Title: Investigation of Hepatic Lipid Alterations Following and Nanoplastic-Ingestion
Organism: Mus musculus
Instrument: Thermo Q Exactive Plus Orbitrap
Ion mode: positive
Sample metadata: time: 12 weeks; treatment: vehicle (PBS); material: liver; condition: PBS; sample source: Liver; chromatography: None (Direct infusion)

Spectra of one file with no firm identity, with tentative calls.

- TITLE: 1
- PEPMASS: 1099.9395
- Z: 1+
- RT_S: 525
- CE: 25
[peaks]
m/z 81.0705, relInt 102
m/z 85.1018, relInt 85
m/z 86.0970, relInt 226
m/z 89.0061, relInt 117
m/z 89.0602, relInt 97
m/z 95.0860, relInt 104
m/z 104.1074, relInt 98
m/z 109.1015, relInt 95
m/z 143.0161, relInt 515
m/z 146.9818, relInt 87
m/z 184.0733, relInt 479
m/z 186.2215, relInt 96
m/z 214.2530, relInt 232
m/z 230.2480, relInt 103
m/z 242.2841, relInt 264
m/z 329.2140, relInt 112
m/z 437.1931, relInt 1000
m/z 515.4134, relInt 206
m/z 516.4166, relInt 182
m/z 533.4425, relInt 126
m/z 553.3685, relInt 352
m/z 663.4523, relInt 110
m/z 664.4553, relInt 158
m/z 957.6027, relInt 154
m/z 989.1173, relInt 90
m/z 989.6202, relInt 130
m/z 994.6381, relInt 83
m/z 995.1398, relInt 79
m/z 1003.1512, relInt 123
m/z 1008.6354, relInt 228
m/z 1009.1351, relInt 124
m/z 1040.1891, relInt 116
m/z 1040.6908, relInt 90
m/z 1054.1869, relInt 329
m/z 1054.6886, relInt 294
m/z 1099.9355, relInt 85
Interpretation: Fragments with one fitting formula: 109.1015 C8H13+, 104.1074 C5H14NO+, 95.0860 C7H11+, 89.0602 C4H9O2+, 86.0970 C5H12N+, 85.1018 C6H13+, 81.0705 C6H9+.

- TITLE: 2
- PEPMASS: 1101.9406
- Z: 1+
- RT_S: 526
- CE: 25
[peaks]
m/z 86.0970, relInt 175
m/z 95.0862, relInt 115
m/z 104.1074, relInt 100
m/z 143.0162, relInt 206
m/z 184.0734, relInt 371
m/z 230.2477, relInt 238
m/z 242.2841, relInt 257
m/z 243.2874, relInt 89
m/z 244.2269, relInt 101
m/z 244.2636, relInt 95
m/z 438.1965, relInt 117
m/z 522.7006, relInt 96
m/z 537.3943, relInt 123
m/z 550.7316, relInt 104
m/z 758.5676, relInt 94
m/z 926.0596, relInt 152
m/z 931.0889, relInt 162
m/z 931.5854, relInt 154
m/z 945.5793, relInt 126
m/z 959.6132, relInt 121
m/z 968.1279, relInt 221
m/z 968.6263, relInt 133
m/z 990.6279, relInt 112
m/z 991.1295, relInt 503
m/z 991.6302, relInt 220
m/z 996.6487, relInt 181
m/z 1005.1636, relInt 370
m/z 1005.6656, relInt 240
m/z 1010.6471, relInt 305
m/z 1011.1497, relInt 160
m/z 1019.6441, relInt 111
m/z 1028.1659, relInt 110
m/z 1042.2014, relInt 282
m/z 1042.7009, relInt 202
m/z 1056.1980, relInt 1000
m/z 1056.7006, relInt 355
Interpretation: Fragments with one fitting formula: 104.1074 C5H14NO+, 95.0862 C7H11+, 86.0970 C5H12N+.

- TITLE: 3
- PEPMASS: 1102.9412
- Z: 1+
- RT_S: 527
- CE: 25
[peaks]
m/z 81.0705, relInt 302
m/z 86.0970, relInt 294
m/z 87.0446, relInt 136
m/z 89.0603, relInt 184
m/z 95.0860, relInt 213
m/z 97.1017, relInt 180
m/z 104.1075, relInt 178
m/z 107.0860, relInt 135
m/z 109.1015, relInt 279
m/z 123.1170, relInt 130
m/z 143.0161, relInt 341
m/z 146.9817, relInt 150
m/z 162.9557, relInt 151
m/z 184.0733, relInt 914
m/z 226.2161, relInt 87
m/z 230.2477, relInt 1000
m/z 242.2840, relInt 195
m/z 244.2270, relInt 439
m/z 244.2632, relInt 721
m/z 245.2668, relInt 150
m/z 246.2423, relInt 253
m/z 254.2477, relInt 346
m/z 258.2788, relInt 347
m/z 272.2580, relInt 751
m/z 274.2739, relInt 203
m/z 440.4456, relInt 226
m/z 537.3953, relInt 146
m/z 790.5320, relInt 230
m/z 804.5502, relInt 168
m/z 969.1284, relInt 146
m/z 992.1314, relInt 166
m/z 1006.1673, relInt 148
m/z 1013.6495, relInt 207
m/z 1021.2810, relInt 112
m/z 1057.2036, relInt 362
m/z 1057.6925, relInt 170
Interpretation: Fragments with one fitting formula: 109.1015 C8H13+, 107.0860 C8H11+, 104.1075 C5H14NO+, 97.1017 C7H13+, 95.0860 C7H11+, 89.0603 C4H9O2+, 87.0446 C4H7O2+, 86.0970 C5H12N+, 81.0705 C6H9+.
